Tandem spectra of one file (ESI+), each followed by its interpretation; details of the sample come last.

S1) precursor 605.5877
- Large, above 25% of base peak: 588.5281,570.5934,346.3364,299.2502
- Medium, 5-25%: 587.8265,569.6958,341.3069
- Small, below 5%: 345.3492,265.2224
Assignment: Likely inorganic or metal-containing ion. A better scan would help confirm this. Eluted at 22.8 min.

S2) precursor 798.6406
- Large, above 25% of base peak: 739.6205,738.6224 [C44H85NO5P+ (C2H4O2 lost)],657.6629,184.0518 [C12H8O2+•]
- Medium, 5-25%: 737.5952
Assignment: Likely the lipid PC O-38:3 (C46H88NO7P, [M+H]+). A better scan would help confirm this. Eluted at 22.9 min.

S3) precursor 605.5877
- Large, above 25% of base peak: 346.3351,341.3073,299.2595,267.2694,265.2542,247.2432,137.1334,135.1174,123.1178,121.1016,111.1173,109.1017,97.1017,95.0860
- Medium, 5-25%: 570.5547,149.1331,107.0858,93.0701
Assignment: Likely inorganic or metal-containing ion. A better scan would help confirm this. Eluted at 22.8 min.

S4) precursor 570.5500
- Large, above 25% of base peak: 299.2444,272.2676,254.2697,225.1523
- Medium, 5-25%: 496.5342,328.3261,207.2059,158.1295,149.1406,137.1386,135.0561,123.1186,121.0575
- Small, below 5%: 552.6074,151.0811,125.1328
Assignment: Best ion formula, uncertain: C35H72NO4+. A better scan would help confirm this. Much of the strong signal is not assigned to this ion. Eluted at 22.8 min.

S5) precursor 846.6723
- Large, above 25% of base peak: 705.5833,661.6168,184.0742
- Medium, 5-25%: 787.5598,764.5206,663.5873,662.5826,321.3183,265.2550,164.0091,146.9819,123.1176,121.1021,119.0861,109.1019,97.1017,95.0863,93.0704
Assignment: Low-mass fragments fit 123.1176 C9H15+, 121.1021 C9H13+, 119.0861 C9H11+, 109.1019 C8H13+, 97.1017 C7H13+, 95.0863 C7H11+, 93.0704 C7H9+. Formula: undetermined. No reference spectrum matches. Eluted at 22.4 min.

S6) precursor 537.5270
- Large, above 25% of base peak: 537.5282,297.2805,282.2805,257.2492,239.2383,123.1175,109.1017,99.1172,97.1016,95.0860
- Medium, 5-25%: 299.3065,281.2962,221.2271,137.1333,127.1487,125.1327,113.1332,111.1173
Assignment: Tentative formulas, best first: C35H69O3+ (85% of fragment height). The first would be C35H68O3 as [M+H]+. If C35H69O3+: fragments: 297.2805 C19H37O2+, 257.2492 C16H33O2+, 239.2383 C16H31O+, 221.2271 C16H29+, 137.1333 C10H17+, 127.1487 C9H19+, 125.1327 C9H17+, 123.1175 C9H15+, 113.1332 C8H17+, 111.1173 C8H15+, 109.1017 C8H13+, 99.1172 C7H15+, 97.1016 C7H13+, 95.0860 C7H11+. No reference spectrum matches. Eluted at 22.7 min.

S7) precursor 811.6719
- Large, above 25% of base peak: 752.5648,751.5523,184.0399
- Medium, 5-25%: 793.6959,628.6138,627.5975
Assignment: Best ion formula, uncertain: C47H92N2O6P+. A better scan would help confirm this. Much of the strong signal is not assigned to this ion. Eluted at 22.5 min.

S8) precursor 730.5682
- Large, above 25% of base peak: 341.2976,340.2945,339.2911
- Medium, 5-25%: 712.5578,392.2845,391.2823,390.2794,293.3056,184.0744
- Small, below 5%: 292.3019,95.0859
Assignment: Best ion formula, uncertain: C41H79NO7P+. The selected precursor is its M+2 isotope peak. Eluted at 22.0 min.

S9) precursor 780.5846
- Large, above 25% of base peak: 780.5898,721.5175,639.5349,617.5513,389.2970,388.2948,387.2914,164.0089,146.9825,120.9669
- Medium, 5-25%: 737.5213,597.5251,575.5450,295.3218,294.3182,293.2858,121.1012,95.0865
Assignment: Low-mass fragments fit 95.0865 C7H11+. Formula: undetermined. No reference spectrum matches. Eluted at 22.1 min.

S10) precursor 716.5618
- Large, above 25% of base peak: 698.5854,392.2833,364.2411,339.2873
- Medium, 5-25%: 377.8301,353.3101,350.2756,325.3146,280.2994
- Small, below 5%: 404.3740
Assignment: Best ion formula, uncertain: C40H79NO7P+. Eluted at 22.6 min.

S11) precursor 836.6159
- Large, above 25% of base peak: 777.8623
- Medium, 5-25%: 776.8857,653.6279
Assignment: Best ion formula, uncertain: C46H88NNaO8P+. A better scan would help confirm this. Much of the strong signal is not assigned to this ion. Eluted at 22.4 min.

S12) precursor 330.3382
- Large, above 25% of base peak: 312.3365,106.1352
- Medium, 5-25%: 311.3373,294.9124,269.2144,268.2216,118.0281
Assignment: Best ion formula, uncertain: C20H44NO2+. Much of the strong signal is not assigned to this ion. Eluted at 22.7 min.

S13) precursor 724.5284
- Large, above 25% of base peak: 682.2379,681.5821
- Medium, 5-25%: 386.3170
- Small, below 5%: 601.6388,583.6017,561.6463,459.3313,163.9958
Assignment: Ion formula C39H76NNaO7P+; adduct and structure open. A better scan would help confirm this. Much of the strong signal is not assigned to this ion. Eluted at 21.9 min.

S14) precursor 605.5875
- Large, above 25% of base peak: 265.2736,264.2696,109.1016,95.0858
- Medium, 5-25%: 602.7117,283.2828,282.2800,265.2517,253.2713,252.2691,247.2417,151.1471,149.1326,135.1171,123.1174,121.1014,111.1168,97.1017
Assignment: Low-mass fragments fit 135.1171 C10H15+, 123.1174 C9H15+, 121.1014 C9H13+, 111.1168 C8H15+, 109.1016 C8H13+, 97.1017 C7H13+, 95.0858 C7H11+. Formula: undetermined. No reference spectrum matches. Eluted at 23.0 min.

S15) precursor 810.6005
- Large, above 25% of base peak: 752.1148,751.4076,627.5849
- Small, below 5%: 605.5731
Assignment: Ion formula C44H86NNaO8P+; adduct and structure open. A better scan would help confirm this. Much of the strong signal is not assigned to this ion. Eluted at 22.2 min.

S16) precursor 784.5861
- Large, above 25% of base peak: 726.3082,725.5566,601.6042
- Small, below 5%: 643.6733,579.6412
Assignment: Best ion formula, uncertain: C42H84NNaO8P+. A better scan would help confirm this. Much of the strong signal is not assigned to this ion. Eluted at 22.1 min.

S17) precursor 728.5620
- Large, above 25% of base peak: 390.2782 [C20H41NO4P+]
- Medium, 5-25%: 710.5503 [C41H77NO6P+ (H2O lost)],339.2900 [C21H39O3+]
Assignment: Likely the lipid PE O-36:3 (C41H78NO7P, [M+H]+). Eluted at 22.1 min.

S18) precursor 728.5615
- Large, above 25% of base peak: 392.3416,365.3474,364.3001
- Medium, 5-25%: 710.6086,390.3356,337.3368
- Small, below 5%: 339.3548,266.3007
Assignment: Best ion formula, uncertain: C41H79NO7P+. A better scan would help confirm this. Eluted at 22.4 min.

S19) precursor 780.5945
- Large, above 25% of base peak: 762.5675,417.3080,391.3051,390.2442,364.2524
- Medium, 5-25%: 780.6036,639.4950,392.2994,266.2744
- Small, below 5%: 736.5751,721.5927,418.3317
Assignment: Best ion formula, uncertain: C45H83NO7P+. Eluted at 22.7 min.

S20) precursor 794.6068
- Large, above 25% of base peak: 735.5341 [C41H77NaO7P+ (C3H9N lost)],146.9826 [C2H5NaO4P+]
- Medium, 5-25%: 794.6073 [precursor],653.5512,631.5690,611.5408,589.5586 [C39H73O3+],307.3013 [C21H39O+],279.2698 [C19H35O+],164.0092 [C2H8NNaO4P+],120.9667,95.0860 [C7H11+]
- Small, below 5%: 135.1176 [C10H15+],121.1019 [C9H13+],109.1018,97.1017,97.0653
Assignment: A weak lead: PC O-36:2, C44H86NO7P, [M+Na]+. Eluted at 22.9 min.

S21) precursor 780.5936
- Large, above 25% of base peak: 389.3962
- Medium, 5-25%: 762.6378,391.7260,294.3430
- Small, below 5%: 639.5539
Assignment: Best ion formula, uncertain: C45H83NO7P+. Much of the strong signal is not assigned to this ion. Eluted at 22.9 min.

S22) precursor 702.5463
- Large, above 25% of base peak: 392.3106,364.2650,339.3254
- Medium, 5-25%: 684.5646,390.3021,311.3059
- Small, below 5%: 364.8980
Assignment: Ion C39H77NO7P+, likely [M+H]+ of C39H76NO7P; structure open. Eluted at 22.2 min.

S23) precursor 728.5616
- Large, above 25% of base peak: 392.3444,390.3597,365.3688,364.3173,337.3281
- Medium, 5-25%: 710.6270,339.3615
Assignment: Best ion formula, uncertain: C41H79NO7P+. A better scan would help confirm this. Eluted at 22.3 min.

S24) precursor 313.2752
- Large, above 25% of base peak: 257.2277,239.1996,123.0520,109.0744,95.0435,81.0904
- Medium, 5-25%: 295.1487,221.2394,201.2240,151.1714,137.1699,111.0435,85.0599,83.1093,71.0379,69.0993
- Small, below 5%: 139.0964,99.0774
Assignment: Best ion formula, uncertain: C19H37O3+. Eluted at 22.7 min.

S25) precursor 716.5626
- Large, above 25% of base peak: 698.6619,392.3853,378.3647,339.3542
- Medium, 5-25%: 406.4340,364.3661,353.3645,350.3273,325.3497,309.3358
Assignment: Best ion formula, uncertain: C40H79NO7P+. A better scan would help confirm this. Much of the strong signal is not assigned to this ion. Eluted at 22.8 min.

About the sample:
Sample origin: Homo sapiens
Acquired on: LTQ Orbitrap Velos
Treatment: viral protein ORF3a plasmid
Strain: HEK293T
Material: cells
Time: 48 h
Data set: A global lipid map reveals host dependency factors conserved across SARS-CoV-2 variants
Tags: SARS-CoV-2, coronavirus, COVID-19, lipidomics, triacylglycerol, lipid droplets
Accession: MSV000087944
